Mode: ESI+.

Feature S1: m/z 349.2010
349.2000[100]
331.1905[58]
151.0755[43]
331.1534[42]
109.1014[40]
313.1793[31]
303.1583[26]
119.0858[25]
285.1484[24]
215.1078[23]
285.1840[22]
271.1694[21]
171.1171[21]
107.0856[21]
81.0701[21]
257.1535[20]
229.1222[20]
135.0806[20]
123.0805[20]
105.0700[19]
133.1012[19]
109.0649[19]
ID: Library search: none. No formula scored well. By mass alone: 171.1171 C13H15+, 151.0755 C9H11O2+, 135.0806 C9H11O+, 123.0805 C8H11O+, 119.0858 C9H11+, 109.1014 C8H13+, 109.0649 C7H9O+, 107.0856 C8H11+, 105.0700 C8H9+, 81.0701 C6H9+. RT 441 s.

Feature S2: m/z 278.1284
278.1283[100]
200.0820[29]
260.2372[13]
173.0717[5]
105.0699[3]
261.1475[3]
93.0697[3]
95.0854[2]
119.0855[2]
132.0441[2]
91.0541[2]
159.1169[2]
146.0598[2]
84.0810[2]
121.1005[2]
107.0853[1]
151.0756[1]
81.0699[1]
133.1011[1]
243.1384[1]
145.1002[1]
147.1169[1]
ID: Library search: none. No formula scored well. By mass alone: 132.0441 C8H6NO+, 105.0699 C8H9+, 95.0854 C7H11+, 93.0697 C7H9+, 91.0541 C7H7+, 84.0810 C5H10N+. RT 442 s.

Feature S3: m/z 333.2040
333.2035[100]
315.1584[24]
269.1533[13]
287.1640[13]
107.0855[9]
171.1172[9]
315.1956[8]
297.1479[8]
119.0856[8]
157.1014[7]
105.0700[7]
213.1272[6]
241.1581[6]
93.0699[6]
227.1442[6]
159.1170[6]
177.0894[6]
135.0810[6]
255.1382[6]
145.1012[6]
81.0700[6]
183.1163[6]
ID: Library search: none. No formula scored well. By mass alone: 135.0810 C9H11O+, 119.0856 C9H11+, 107.0855 C8H11+, 105.0700 C8H9+, 93.0699 C7H9+, 81.0700 C6H9+. RT 442 s.

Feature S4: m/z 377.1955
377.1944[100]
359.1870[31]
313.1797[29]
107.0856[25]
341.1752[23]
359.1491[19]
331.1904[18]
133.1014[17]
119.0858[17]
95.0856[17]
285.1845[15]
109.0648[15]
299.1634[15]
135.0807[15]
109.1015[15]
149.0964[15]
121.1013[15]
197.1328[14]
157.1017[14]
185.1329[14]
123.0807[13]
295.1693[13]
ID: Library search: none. No formula scored well. By mass alone: 149.0964 C10H13O+, 135.0807 C9H11O+, 123.0807 C8H11O+, 121.1013 C9H13+, 119.0858 C9H11+, 109.1015 C8H13+, 109.0648 C7H9O+, 107.0856 C8H11+, 95.0856 C7H11+. RT 443 s.

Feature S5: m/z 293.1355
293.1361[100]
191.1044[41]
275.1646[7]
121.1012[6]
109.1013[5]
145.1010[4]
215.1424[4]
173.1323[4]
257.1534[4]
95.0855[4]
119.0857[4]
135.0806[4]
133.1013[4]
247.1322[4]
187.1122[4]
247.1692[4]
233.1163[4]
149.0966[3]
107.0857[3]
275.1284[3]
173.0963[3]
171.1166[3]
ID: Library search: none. No formula scored well. By mass alone: 149.0966 C10H13O+, 135.0806 C9H11O+, 121.1012 C9H13+, 119.0857 C9H11+, 109.1013 C8H13+, 107.0857 C8H11+, 95.0855 C7H11+. RT 443 s.

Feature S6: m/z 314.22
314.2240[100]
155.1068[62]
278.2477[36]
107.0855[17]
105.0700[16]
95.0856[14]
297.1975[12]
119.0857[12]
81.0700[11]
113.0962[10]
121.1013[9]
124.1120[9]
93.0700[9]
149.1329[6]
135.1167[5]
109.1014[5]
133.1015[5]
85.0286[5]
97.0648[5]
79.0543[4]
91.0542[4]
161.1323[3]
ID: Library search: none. No formula scored well. By mass alone: 149.1329 C11H17+, 135.1167 C10H15+, 124.1120 C8H14N+, 121.1013 C9H13+, 119.0857 C9H11+, 113.0962 C7H13O+, 109.1014 C8H13+, 107.0855 C8H11+, 105.0700 C8H9+, 97.0648 C6H9O+, 95.0856 C7H11+, 93.0700 C7H9+, 91.0542 C7H7+, 85.0286 C4H5O2+, 81.0700 C6H9+, 79.0543 C6H7+. RT 444 s.

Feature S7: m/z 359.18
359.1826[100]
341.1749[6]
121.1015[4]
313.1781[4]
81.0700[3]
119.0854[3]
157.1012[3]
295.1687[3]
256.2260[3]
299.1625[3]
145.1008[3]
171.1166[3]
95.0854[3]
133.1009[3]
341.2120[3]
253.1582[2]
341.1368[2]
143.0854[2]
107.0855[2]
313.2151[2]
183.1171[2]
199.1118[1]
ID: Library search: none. No formula scored well. By mass alone: 171.1166 C13H15+, 143.0854 C11H11+, 121.1015 C9H13+, 119.0854 C9H11+, 107.0855 C8H11+, 95.0854 C7H11+, 81.0700 C6H9+. RT 445 s.

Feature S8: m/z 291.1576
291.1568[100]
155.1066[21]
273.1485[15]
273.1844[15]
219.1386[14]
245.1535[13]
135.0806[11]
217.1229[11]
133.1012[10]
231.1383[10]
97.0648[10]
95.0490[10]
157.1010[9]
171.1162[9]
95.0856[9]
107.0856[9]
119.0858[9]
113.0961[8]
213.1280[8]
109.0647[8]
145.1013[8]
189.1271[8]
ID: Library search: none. No formula scored well. By mass alone: 155.1066 C9H15O2+, 135.0806 C9H11O+, 119.0858 C9H11+, 113.0961 C7H13O+, 109.0647 C7H9O+, 107.0856 C8H11+, 97.0648 C6H9O+, 95.0856 C7H11+, 95.0490 C6H7O+. RT 447 s.

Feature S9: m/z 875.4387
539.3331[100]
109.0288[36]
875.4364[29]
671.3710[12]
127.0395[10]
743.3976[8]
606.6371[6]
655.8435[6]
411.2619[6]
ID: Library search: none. No formula scored well. By mass alone: 127.0395 C6H7O3+, 109.0288 C6H5O2+. RT 450 s.

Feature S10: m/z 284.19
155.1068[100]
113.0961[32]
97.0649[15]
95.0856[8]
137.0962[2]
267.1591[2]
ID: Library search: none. No formula scored well. By mass alone: 95.0856 C7H11+. RT 451 s.

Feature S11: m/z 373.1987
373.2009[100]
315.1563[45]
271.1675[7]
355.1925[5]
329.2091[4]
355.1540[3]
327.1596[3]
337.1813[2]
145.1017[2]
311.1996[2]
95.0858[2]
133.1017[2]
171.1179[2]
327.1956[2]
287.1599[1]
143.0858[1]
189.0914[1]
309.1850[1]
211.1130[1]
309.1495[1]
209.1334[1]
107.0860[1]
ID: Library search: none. No formula scored well. RT 452 s.

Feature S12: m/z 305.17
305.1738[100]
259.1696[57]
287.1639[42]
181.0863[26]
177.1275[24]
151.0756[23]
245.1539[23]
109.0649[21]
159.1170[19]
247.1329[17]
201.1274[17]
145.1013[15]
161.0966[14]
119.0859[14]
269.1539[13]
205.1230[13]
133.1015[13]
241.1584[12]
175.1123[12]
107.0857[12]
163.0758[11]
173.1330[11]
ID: Probably not a sample metabolite as such: calcium adduct ion, CaC13H31NO2S+. RT 454 s.

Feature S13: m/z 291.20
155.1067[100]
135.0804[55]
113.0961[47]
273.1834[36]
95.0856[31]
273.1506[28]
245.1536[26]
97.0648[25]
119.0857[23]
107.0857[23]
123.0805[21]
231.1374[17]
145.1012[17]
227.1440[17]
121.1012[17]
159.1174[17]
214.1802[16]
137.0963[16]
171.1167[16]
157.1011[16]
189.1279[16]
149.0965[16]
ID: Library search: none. No formula scored well. By mass alone: 113.0961 C7H13O+. RT 456 s.

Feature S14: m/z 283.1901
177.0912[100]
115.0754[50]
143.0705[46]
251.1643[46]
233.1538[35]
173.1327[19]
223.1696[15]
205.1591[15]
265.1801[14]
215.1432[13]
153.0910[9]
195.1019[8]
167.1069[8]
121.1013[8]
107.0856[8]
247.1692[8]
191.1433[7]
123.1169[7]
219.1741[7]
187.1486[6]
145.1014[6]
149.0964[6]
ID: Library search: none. No formula scored well. By mass alone: 167.1069 C10H15O2+, 149.0964 C10H13O+, 143.0705 C7H11O3+, 123.1169 C9H15+, 121.1013 C9H13+, 115.0754 C6H11O2+, 107.0856 C8H11+. RT 458 s.

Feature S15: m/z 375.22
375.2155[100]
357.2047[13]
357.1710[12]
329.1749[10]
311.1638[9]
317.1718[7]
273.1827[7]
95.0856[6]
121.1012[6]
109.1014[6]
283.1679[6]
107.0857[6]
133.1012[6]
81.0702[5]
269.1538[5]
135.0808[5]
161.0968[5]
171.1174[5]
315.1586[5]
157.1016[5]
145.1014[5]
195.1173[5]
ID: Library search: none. No formula scored well. By mass alone: 171.1174 C13H15+, 135.0808 C9H11O+, 121.1012 C9H13+, 109.1014 C8H13+, 107.0857 C8H11+, 95.0856 C7H11+, 81.0702 C6H9+. RT 459 s.

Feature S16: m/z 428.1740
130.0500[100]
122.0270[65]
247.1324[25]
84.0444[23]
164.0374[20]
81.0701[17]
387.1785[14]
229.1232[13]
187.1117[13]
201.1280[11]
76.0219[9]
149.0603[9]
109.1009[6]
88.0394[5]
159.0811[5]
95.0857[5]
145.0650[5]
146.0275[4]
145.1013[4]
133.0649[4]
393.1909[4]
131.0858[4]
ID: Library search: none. No formula scored well. By mass alone: 130.0500 C5H8NO3+, 109.1009 C8H13+, 84.0444 C4H6NO+, 81.0701 C6H9+. Commonly read as 84.0444 (glutamate or glutamine fragment), though other structures fit. RT 459 s.

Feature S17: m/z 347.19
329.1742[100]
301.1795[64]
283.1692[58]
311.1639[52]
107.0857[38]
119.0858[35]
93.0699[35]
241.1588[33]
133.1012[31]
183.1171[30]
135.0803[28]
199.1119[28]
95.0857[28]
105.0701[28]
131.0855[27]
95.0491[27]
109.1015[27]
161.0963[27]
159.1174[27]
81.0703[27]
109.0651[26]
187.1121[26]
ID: Probably not a sample metabolite as such: calcium adduct ion, CaC16H34NO2Cl+. RT 460 s.

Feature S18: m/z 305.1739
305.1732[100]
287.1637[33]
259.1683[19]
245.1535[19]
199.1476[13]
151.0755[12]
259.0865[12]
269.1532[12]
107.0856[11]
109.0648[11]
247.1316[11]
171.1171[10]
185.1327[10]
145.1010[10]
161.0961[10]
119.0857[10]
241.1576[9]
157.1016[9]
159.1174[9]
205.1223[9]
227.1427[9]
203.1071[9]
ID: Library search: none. No formula scored well. By mass alone: 171.1171 C13H15+, 159.1174 C12H15+, 151.0755 C9H11O2+, 119.0857 C9H11+, 109.0648 C7H9O+, 107.0856 C8H11+. RT 460 s.

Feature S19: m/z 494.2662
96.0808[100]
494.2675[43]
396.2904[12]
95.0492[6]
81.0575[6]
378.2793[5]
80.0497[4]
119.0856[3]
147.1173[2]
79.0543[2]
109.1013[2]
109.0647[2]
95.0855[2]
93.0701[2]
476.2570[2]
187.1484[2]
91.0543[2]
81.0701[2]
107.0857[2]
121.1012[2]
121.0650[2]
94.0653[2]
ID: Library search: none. No formula scored well. By mass alone: 96.0808 C6H10N+, 95.0492 C6H7O+. RT 462 s.

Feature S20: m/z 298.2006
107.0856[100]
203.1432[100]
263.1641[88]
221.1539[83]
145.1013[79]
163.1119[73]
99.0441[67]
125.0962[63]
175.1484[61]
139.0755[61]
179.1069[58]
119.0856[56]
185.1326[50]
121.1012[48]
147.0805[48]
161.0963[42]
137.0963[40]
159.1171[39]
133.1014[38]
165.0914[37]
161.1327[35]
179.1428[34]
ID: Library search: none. No formula scored well. By mass alone: 165.0914 C10H13O2+, 163.1119 C11H15O+, 161.1327 C12H17+, 139.0755 C8H11O2+, 137.0963 C9H13O+, 125.0962 C8H13O+, 121.1012 C9H13+, 119.0856 C9H11+, 107.0856 C8H11+, 99.0441 C5H7O2+. RT 463 s.

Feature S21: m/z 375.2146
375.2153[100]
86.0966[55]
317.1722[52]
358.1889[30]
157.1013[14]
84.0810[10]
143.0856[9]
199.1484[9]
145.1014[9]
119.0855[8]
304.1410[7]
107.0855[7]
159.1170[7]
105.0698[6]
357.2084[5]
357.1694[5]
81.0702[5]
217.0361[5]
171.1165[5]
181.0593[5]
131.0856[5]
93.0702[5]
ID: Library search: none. No formula scored well. By mass alone: 171.1165 C13H15+, 159.1170 C12H15+, 143.0856 C11H11+, 131.0856 C10H11+, 119.0855 C9H11+, 107.0855 C8H11+, 105.0698 C8H9+, 93.0702 C7H9+, 86.0966 C5H12N+, 84.0810 C5H10N+, 81.0702 C6H9+. Commonly read as 86.0966 (leucine or isoleucine immonium), 84.0810 (lysine or pipecolate immonium), though other structures fit. RT 465 s.

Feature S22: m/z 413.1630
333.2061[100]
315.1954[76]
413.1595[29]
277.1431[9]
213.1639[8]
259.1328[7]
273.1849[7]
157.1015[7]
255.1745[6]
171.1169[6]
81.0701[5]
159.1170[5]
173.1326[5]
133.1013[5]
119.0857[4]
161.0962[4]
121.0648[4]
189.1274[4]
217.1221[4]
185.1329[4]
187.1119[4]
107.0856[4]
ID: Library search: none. No formula scored well. By mass alone: 173.1326 C13H17+, 171.1169 C13H15+, 159.1170 C12H15+, 81.0701 C6H9+. RT 467 s.

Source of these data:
Source given for the study: environmental samples
MS platform: Q Exactive
Preparation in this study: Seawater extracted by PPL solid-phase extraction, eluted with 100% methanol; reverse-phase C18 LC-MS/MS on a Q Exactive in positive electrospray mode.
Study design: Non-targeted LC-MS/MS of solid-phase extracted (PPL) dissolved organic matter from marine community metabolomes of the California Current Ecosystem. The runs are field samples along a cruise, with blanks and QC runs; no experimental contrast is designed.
Run details: latitude and longitude as deposited: 34.85 N, 121.41 W; method: C18 reverse phase, positive ESI, Q Exactive; material: seawater dissolved organic matter; extract: PPL solid-phase extraction, methanol elution
Study: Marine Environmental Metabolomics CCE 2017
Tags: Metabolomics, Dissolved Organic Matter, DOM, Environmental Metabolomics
